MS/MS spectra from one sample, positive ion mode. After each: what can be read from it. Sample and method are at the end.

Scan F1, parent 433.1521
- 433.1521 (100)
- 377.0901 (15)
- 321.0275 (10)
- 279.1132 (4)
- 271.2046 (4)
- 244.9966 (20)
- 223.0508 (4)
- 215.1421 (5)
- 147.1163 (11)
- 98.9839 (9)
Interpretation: Precursor loses C4H8 to 377.0901. By mass alone: 147.1163 C11H15+. tR 17.4 min.

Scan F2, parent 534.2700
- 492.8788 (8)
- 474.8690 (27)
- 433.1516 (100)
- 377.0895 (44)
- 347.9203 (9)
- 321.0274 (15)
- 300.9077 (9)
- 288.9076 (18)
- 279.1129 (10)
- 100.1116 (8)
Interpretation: By mass alone: 100.1116 C6H14N+. tR 17.4 min.

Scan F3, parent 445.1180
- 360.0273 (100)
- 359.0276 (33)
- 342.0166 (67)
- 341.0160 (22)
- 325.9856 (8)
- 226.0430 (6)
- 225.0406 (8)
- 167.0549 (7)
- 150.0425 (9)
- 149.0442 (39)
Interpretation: Reads as siloxane background ion. This scan alone may not settle the call. tR 17.6 min.

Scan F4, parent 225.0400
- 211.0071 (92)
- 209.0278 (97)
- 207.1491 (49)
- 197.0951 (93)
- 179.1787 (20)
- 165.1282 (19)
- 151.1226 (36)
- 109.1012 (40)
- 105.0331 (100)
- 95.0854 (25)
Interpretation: No annotation. tR 17.8 min.

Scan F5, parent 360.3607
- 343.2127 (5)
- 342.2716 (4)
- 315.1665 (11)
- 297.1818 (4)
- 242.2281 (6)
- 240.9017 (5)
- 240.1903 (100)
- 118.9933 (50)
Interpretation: Composition C25H46N+; not identified further. This scan alone may not settle the call. Much of the strong signal is not assigned to this ion. tR 18.0 min.

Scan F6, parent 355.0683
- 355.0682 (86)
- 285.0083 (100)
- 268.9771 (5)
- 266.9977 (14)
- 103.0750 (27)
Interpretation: Reads as siloxane background ion. tR 18.1 min.

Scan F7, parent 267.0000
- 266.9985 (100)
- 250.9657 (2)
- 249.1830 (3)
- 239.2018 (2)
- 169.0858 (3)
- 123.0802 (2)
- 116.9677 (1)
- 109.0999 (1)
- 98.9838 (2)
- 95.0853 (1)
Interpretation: Not annotated. tR 18.2 min.

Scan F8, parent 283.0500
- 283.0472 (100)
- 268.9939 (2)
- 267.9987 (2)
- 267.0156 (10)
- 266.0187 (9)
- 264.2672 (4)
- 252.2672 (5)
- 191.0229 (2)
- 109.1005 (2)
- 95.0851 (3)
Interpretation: Not annotated. tR 18.2 min.

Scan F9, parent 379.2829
- 379.2833 (63) [precursor]
- 305.2457 (13) [C20H33O2+ loss of C3H6O2]
- 287.2356 (100) [C20H31O+ loss of C3H8O3]
- 269.2251 (36) [C20H29+]
- 259.2404 (17) [C19H31+]
- 245.2253 (12) [C18H29+]
- 203.1784 (32) [C15H23+]
- 189.1628 (19) [C14H21+]
- 175.1473 (13) [C13H19+]
- 121.1008 (12) [C9H13+]
Interpretation: Likely formula C23H38O4 ([M+H]+, ion C23H39O4+). tR 18.6 min.

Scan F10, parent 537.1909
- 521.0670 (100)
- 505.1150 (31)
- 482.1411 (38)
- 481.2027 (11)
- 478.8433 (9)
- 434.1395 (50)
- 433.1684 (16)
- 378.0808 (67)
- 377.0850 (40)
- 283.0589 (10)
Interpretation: Reads as siloxane background ion. This scan alone may not settle the call. tR 18.9 min.

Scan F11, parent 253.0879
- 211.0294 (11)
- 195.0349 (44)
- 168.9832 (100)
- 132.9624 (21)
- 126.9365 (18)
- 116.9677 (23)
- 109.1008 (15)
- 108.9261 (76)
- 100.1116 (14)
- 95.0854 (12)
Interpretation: By mass alone: 109.1008 C8H13+, 95.0854 C7H11+. tR 19.3 min.

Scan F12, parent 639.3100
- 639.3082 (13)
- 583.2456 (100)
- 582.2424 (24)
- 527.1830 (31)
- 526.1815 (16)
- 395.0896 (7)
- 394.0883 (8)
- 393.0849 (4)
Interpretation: Unknown. tR 19.5 min.

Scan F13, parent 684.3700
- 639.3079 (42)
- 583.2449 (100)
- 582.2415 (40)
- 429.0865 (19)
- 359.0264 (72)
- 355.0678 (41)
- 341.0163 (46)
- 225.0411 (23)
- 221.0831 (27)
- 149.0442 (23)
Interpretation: Reads as siloxane background ion. tR 19.6 min.

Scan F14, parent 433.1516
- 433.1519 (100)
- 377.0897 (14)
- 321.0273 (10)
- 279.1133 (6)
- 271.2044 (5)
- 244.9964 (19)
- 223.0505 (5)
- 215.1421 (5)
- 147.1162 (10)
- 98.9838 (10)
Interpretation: Precursor loses C4H8 to 377.0897. By mass alone: 147.1162 C11H15+. Formula candidates: C24H27NaO4P+, score 0.13. tR 19.8 min.

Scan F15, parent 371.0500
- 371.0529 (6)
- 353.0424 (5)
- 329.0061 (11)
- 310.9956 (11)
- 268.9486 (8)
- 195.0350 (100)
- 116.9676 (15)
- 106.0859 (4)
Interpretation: Formula candidates: C15H16FN2O4S2+, score 0.36. tR 20.2 min.

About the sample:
Organism or sample type: Mus musculus
Acquired on: LTQ Orbitrap Velos
Sample metadata: method: lipidomics LC-MS/MS positive mode, LTQ Orbitrap Velos; material: lung; time: 7 days
Dataset: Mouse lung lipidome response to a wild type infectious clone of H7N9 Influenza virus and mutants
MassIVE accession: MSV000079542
